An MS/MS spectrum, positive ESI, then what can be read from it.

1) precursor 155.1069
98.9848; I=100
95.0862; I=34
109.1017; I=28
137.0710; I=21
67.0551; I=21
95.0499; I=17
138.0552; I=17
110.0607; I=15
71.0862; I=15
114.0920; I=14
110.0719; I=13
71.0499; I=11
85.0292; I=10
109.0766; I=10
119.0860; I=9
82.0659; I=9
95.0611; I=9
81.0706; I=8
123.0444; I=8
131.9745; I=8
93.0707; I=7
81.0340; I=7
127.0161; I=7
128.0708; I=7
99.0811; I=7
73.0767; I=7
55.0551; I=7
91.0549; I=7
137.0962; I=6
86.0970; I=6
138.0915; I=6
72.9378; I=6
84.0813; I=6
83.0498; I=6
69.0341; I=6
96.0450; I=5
Likely formula C9H14O2 ([M+H]+, ion C9H15O2+). RT 683 s.

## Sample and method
Species: Cyrtopodium glutiniferum
Instrument: Q Exactive Plus
Preparation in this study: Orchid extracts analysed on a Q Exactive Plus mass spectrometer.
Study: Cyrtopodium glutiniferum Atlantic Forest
